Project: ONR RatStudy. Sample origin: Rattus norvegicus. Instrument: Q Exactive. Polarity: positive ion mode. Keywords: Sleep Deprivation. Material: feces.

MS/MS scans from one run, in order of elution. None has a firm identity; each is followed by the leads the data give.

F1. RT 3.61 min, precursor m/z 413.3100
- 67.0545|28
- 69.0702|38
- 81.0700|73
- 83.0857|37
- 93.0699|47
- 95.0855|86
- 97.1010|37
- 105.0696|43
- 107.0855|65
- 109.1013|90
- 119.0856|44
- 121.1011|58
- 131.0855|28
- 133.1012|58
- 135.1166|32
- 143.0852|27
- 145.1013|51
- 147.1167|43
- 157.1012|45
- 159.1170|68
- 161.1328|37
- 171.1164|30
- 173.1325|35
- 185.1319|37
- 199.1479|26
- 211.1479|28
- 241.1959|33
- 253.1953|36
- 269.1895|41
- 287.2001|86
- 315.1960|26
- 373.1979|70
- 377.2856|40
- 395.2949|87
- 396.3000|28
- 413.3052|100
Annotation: By mass alone: 173.1325 C13H17+, 161.1328 C12H17+, 159.1170 C12H15+, 157.1012 C12H13+, 147.1167 C11H15+, 145.1013 C11H13+, 143.0852 C11H11+, 135.1166 C10H15+, 133.1012 C10H13+, 131.0855 C10H11+, 119.0856 C9H11+, 109.1013 C8H13+, 107.0855 C8H11+, 105.0696 C8H9+, 97.1010 C7H13+, 95.0855 C7H11+, 93.0699 C7H9+, 83.0857 C6H11+, 81.0700 C6H9+, 69.0702 C5H9+, 67.0545 C5H7+.

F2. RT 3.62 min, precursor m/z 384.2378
- 67.0546|5 C5H7+
- 79.0544|3
- 81.0701|7 C6H9+
- 82.0653|4 C5H8N+
- 93.0699|8 C7H9+
- 95.0855|8 C7H11+
- 100.0392|4 C4H6NO2+
- 101.0233|4
- 105.0699|3
- 107.0856|6 C8H11+
- 109.1012|6 C8H13+
- 119.0856|5 C9H11+
- 121.1011|8
- 131.0853|3
- 133.1011|5 C10H13+
- 135.1167|5 C10H15+
- 145.1011|4
- 147.1168|4 C11H15+
- 159.1168|3
- 219.1745|8 C15H23O+
- 236.2008|4
- 248.2007|23 C16H26NO+
- 249.1844|4
- 249.2048|3
- 254.2112|15 C15H28NO2+
- 255.2132|6
- 266.2112|100 C16H28NO2+
- 267.2148|17
- 285.1847|3
- 301.2150|3
- 318.2062|4 C19H28NO3+ (CH6O3 lost)
- 336.2167|15 C19H30NO4+ (CH4O2 lost)
- 337.2204|4
- 366.2283|4
- 384.2401|4 precursor
Annotation: Best ion formula, uncertain: C20H34NO6+. Confidence 0.76.

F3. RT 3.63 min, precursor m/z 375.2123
- 81.0700|19 C6H9+
- 83.0857|8 C6H11+
- 93.0699|16 C7H9+
- 95.0856|22 C7H11+
- 105.0699|10 C8H9+
- 107.0856|19 C8H11+
- 109.1011|14 C8H13+
- 119.0854|14 C9H11+
- 121.1012|21
- 131.0853|8 C10H11+
- 133.1011|15 C10H13+
- 135.1168|14 C10H15+
- 145.1011|13 C11H13+
- 147.1168|24 C11H15+
- 149.1327|8 C11H17+
- 157.1014|7 C12H13+
- 159.1169|14 C12H15+
- 161.1327|14 C12H17+
- 171.1169|8 C13H15+
- 173.1326|9 C13H17+
- 185.1326|7 C14H17+
- 199.1484|8 C15H19+
- 255.2103|21
- 256.2136|8
- 257.1535|9 C17H21O2+
- 257.2255|7
- 269.1895|7
- 273.2209|14
- 287.2000|22
- 321.2211|15
- 333.2416|7
- 339.2320|25
- 356.2669|29
- 357.2038|21 C20H30NaO4+ (H2O lost)
- 357.2427|11
- 375.2143|100 precursor
Annotation: Best ion formula, uncertain: C20H32NaO5+. Confidence 0.70.

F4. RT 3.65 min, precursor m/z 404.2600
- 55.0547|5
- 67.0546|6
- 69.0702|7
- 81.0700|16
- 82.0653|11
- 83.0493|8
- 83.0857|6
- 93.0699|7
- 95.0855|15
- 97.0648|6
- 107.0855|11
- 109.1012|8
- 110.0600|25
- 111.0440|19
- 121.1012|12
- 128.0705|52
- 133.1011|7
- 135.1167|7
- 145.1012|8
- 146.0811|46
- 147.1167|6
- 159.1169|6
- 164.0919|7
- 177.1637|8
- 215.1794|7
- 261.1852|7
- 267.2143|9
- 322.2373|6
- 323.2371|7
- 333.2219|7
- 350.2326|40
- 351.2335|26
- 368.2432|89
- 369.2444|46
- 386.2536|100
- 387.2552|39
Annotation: By mass alone: 159.1169 C12H15+, 147.1167 C11H15+, 146.0811 C6H12NO3+, 145.1012 C11H13+, 135.1167 C10H15+, 133.1011 C10H13+, 109.1012 C8H13+, 107.0855 C8H11+, 95.0855 C7H11+, 93.0699 C7H9+, 83.0857 C6H11+, 82.0653 C5H8N+, 81.0700 C6H9+, 69.0702 C5H9+, 67.0546 C5H7+, 55.0547 C4H7+.

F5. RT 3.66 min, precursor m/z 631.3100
- 83.0858|4 C6H11+
- 89.0597|5
- 107.0491|5 C7H7O+
- 126.0913|11 C7H12NO+
- 132.0419|12 C6H7NNaO+
- 133.0644|7 C9H9O+
- 140.0681|4
- 146.0577|5 C7H9NNaO+
- 166.0864|6 C9H12NO2+
- 180.1021|21 C10H14NO2+
- 184.0968|6 C9H14NO3+
- 202.0836|50
- 204.0632|20 C9H11NNaO3+
- 205.0702|9
- 206.0787|6
- 302.1378|5
- 308.1123|5
- 320.1490|10
- 325.1514|23
- 326.1401|4 C19H20NO4+
- 329.1469|100
- 330.1502|21
- 344.1491|19
- 427.2223|6
- 469.2334|4
- 487.2450|4
- 631.3156|4 precursor
Annotation: Best ion formula, uncertain: C33H44N4NaO7+. Confidence 0.51.
Possible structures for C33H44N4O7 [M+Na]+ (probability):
CCC1=C(C)C(Cc2[nH]c(Cc3[nH]c(CC4NC(=O)C(C)=C4CCO)c(C)c3CCC(=O)O)c(CCC(=O)O)c2C)NC1=O (25%)
not listed (75%)

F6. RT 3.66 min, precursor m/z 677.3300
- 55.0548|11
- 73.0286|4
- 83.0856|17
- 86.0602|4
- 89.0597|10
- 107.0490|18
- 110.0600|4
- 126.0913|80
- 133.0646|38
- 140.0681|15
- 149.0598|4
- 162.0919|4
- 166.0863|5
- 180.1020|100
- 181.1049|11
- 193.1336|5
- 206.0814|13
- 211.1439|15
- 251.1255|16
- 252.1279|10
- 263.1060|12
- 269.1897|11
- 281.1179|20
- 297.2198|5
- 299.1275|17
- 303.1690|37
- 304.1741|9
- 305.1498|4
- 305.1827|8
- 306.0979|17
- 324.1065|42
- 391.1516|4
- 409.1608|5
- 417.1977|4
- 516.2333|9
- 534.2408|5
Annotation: By mass alone: 89.0597 C4H9O2+, 83.0856 C6H11+, 55.0548 C4H7+.

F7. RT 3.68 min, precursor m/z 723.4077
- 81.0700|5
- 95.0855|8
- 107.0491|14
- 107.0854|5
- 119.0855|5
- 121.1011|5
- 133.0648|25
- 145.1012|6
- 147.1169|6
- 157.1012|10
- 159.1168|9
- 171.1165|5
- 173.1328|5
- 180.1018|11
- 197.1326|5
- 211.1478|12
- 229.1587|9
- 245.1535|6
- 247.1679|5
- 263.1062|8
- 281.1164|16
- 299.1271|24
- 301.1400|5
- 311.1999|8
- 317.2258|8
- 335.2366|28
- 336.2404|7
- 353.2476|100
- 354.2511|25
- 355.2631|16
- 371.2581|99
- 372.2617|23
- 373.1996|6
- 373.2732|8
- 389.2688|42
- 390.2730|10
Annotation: By mass alone: 173.1328 C13H17+, 159.1168 C12H15+, 157.1012 C12H13+, 147.1169 C11H15+, 145.1012 C11H13+, 119.0855 C9H11+, 95.0855 C7H11+.

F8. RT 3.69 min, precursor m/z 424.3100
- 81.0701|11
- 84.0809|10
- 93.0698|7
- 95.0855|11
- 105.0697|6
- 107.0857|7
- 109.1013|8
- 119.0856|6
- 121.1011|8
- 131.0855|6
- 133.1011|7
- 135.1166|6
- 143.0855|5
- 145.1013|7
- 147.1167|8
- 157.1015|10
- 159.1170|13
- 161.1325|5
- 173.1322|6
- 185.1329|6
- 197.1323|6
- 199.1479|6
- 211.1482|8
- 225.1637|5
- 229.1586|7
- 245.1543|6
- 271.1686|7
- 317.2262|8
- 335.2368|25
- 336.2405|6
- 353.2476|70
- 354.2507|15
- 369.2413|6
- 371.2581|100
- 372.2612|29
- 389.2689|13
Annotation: By mass alone: 173.1322 C13H17+, 161.1325 C12H17+, 159.1170 C12H15+, 157.1015 C12H13+, 147.1167 C11H15+, 145.1013 C11H13+, 135.1166 C10H15+, 133.1011 C10H13+, 131.0855 C10H11+, 119.0856 C9H11+, 109.1013 C8H13+, 107.0857 C8H11+, 105.0697 C8H9+, 95.0855 C7H11+, 93.0698 C7H9+, 84.0809 C5H10N+, 81.0701 C6H9+.

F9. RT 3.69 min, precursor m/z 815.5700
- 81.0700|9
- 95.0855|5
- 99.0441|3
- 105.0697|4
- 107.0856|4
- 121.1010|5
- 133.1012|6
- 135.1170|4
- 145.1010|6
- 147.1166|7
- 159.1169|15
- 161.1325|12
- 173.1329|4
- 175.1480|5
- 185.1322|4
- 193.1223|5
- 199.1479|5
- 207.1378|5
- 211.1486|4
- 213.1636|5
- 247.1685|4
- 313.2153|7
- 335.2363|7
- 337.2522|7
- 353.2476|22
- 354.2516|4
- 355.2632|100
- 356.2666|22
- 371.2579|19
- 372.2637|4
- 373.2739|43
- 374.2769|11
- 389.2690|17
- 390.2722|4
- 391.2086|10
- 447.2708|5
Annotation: By mass alone: 161.1325 C12H17+, 159.1169 C12H15+, 147.1166 C11H15+, 145.1010 C11H13+, 133.1012 C10H13+, 95.0855 C7H11+, 81.0700 C6H9+.

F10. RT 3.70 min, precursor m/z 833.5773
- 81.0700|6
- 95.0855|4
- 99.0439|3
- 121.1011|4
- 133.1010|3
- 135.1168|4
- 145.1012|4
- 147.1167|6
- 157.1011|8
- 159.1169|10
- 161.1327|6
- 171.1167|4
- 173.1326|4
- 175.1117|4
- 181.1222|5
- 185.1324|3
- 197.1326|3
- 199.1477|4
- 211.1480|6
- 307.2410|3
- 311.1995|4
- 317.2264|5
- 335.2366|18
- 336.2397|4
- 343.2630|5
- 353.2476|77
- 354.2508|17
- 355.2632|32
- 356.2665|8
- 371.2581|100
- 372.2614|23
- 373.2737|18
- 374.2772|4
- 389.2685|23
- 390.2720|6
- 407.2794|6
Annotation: By mass alone: 161.1327 C12H17+, 159.1169 C12H15+, 157.1011 C12H13+, 147.1167 C11H15+, 81.0700 C6H9+.

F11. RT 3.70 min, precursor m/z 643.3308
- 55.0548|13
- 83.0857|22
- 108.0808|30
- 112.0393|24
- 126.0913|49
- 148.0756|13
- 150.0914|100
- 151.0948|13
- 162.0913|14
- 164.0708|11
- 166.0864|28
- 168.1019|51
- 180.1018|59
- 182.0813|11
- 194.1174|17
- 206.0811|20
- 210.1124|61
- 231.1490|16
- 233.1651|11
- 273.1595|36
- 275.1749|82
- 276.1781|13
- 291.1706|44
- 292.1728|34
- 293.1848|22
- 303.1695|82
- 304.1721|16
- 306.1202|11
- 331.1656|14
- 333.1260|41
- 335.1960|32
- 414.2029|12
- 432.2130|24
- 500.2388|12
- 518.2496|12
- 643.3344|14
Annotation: By mass alone: 112.0393 C5H6NO2+, 108.0808 C7H10N+, 83.0857 C6H11+, 55.0548 C4H7+.

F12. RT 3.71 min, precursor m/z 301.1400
- 67.0546|2 C5H7+
- 69.0702|2 C5H9+
- 81.0701|4 C6H9+
- 83.0857|2 C6H11+
- 93.0699|2 C7H9+
- 95.0855|5 C7H11+
- 105.0699|4 C8H9+
- 107.0491|2 C7H7O+
- 107.0855|4 C8H11+
- 109.1012|12 C8H13+
- 119.0855|3 C9H11+
- 121.1011|4
- 123.1168|4 C9H15+
- 131.0855|4 C10H11+
- 133.0648|3 C9H9O+
- 133.1011|12 C10H13+
- 135.1167|3 C10H15+
- 143.0856|3 C11H11+
- 145.1012|4 C11H13+
- 147.1168|12 C11H15+
- 157.1010|2 C12H13+
- 159.1169|6 C12H15+
- 161.1326|3 C12H17+
- 171.1168|3 C13H15+
- 173.1326|7 C13H17+
- 179.1065|2 C11H15O2+
- 185.1326|4 C14H17+
- 193.1222|9 C12H17O2+
- 199.1479|6 C15H19+
- 213.1637|3
- 217.1225|2 C14H17O2+ (C2H5NaO2 lost)
- 245.1533|2
- 255.2105|22
- 256.2139|5
- 283.1301|4 C16H20NaO3+ (H2O lost)
- 301.1404|100 precursor
Annotation: C16H22NaO4+; most likely C16H22O4 as [M+Na]+. No structure assigned. Confidence 0.81.

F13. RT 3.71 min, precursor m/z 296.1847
- 99.0440|8 C5H7O2+
- 129.0698|5 C10H9+
- 133.1011|3
- 135.0803|21 C9H11O+
- 147.0803|11 C10H11O+
- 199.1116|3
- 201.1273|4
- 215.1431|8 C15H19O+ (CH7NO3 lost)
- 225.1277|3
- 231.1380|4
- 243.1378|20 C16H19O2+ (2 H2O + NH3 lost)
- 244.1411|4
- 249.1479|3
- 251.1794|3
- 261.1482|100 C16H21O3+ (H2O + NH3 lost)
- 262.1515|20
Annotation: Best ion formula, uncertain: C16H26NO4+. Confidence 0.52.

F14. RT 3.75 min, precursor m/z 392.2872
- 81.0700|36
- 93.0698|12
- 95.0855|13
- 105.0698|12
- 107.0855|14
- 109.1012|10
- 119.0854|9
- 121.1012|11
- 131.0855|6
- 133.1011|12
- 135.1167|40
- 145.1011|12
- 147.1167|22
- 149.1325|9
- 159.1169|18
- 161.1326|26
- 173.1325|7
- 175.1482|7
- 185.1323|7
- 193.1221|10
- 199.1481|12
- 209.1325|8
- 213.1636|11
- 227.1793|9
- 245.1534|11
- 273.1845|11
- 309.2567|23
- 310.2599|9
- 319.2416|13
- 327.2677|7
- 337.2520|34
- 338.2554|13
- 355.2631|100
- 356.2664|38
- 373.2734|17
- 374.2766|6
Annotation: C24H39O4+; most likely C24H38O4 as [M+H]+. No structure assigned. Likely class: Steroids and steroid derivatives. The selected precursor is its M+1 isotope peak. Confidence 0.76.

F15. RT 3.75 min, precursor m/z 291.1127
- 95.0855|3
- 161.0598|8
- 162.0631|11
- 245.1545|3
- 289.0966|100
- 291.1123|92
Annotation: Formula candidates: C18H15N2O2+ (63% of fragment height).

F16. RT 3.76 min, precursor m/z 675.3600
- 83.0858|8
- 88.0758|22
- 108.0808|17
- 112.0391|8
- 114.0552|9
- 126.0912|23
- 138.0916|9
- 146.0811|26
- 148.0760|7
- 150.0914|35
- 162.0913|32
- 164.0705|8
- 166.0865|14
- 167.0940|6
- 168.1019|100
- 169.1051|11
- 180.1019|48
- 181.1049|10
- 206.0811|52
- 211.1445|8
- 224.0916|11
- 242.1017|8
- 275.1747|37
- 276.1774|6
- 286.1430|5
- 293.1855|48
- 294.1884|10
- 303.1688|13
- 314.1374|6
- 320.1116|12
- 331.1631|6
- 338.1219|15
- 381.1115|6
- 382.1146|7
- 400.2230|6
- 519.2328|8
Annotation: By mass alone: 146.0811 C6H12NO3+, 114.0552 C5H8NO2+, 112.0391 C5H6NO2+, 108.0808 C7H10N+, 88.0758 C4H10NO+, 83.0858 C6H11+.
